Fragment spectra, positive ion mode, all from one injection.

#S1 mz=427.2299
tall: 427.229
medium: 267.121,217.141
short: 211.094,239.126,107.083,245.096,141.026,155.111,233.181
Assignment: Tentative composition C20H36NaO8+. It comes off at 248 s.
Peak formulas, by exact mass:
- 217.141 C11H21O4+
- 267.121 C12H20NaO5+
- 427.229 precursor

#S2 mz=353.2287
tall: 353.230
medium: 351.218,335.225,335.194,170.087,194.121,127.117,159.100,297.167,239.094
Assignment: Precursor loses C4H8 to 297.167. Formula: undetermined. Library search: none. It comes off at 250 s.

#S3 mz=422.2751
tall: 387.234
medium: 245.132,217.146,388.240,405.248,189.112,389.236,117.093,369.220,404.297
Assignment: Tentative composition C21H38F2NO5+. A better scan would help confirm this. Estimated probability 0.71. It comes off at 251 s.
Peak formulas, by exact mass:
- 189.112 C9H17O4+
- 245.132 C13H19F2O2+
- 369.220 C21H31F2O3+ (loss of 2 H2O + NH3)
- 387.234 C21H33F2O4+ (loss of H2O + NH3)
- 405.248 C21H35F2O5+ (loss of NH3)

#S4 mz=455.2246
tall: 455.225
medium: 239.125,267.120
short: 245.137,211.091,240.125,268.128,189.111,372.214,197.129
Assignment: Tentative composition C21H36NaO9+. It comes off at 258 s.
Peak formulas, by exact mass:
- 189.111 C9H17O4+
- 239.125 C11H20NaO4+
- 455.225 precursor

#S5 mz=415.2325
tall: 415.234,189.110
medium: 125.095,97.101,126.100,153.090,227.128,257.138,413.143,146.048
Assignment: Composition C21H35O8+; not identified further. A better scan would help confirm this. Estimated probability 0.92. It comes off at 258 s.
Peak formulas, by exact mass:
- 97.101 C7H13+
- 125.095 C8H13O+
- 153.090 C9H13O2+
- 189.110 C9H17O4+
- 227.128 C12H19O4+
- 257.138 C13H21O5+
- 415.234 precursor

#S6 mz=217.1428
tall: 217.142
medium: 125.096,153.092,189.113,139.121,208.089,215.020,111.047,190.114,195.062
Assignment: Tentative composition C11H21O4+. May be an in-source fragment. It comes off at 259 s.

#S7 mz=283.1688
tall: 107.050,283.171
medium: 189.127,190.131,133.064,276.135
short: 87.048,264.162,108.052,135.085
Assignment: C19H23O2+; most likely C19H22O2 as [M+H]+. No structure assigned. Estimated probability 0.82. It comes off at 260 s.
Peak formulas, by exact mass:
- 107.050 C7H7O+
- 133.064 C9H9O+
- 189.127 C13H17O+ (loss of C6H6O)
- 283.171 precursor

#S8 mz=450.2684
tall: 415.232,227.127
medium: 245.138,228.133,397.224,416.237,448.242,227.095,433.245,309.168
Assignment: Composition C21H40NO9+; not identified further. Likely class: Glycerolipids. A better scan would help confirm this. Estimated probability 0.97. It comes off at 261 s.
Peak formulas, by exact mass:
- 227.127 C12H19O4+
- 245.138 C12H21O5+
- 397.224 C21H33O7+ (loss of 2 H2O + NH3)
- 415.232 C21H35O8+ (loss of H2O + NH3)
- 433.245 C21H37O9+ (loss of NH3)

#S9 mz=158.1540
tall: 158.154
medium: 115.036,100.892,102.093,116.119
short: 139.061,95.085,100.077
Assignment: Tentative composition C9H20NO+. A better scan would help confirm this. It comes off at 261 s.

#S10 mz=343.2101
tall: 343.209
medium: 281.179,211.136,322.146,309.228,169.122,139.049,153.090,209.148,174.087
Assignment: Tentative composition C18H31O6+. This spectrum alone may not be enough to confirm it. It comes off at 263 s.

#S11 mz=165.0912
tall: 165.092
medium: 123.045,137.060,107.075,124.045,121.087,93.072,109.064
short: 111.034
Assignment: C10H13O2+; most likely C10H12O2 as [M+H]+. No structure assigned. Estimated probability 0.83. It comes off at 266 s.
Peak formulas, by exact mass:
- 109.064 C7H9O+ (loss of C3H4O)
- 123.045 C7H7O2+ (loss of C3H6)
- 137.060 C8H9O2+ (loss of C2H4)
- 165.092 precursor
Candidates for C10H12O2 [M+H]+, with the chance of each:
- 0.11 2-[(E)-but-2-en-2-yl]benzene-1,4-diol, CC=C(C)c1cc(O)ccc1O
- 0.04 3-butylcyclohexa-3,5-diene-1,2-dione, CCCCC1=CC=CC(=O)C1=O
- 0.03 2,3-dimethyl-2,3-dihydro-1-benzofuran-6-ol, CC1Oc2cc(O)ccc2C1C
- 0.82 something else

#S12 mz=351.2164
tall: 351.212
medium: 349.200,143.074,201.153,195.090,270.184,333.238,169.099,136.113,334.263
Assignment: Tentative composition C20H31O5+. A better scan would help confirm this. Some main peaks are unassigned, so the spectrum may be mixed. It comes off at 267 s.

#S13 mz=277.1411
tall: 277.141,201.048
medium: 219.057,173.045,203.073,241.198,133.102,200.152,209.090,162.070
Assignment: Tentative composition C14H22NaO4+. This ion alone may not settle the call. Some main peaks are unassigned, so the spectrum may be mixed. It comes off at 269 s.

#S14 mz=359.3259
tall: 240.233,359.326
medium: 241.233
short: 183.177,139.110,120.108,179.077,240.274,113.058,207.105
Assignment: [M]+ of C20H43N2O3; a weak lead is CCCCCCCCCCCC(=O)NCCC[N+](C)(C)CC(O)CO or something close to it. Likely class: Fatty Acyls. A better scan would help confirm this. Estimated probability 0.66. It comes off at 269 s.
Peak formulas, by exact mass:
- 240.233 C15H30NO+
- 359.326 precursor
Candidates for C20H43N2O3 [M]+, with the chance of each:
- 0.66 CCCCCCCCCCCC(=O)NCCC[N+](C)(C)CC(O)CO
- 0.34 something else

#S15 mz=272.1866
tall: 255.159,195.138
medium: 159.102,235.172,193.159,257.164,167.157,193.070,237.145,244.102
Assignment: Composition C14H26NO4+; not identified further. A better scan would help confirm this. It comes off at 269 s.

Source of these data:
Organism or sample type: Homo sapiens
Mass spectrometer: maXis
Study design: Healthy volunteers wore silver-threaded (X-Static) and non-silver T-shirts in alternating phases over about 11 weeks. Skin swabs from armpits, chest and back, plus shirt swabs, were profiled by LC-MS/MS to see how silver clothing changes skin chemistry and microbiome.
Run details: material: skin swab, chest; clinical group: healthy; time: Week 10; method: reverse phase C18, positive ESI, Maxis Impact II
Project: Lululemon clothes study
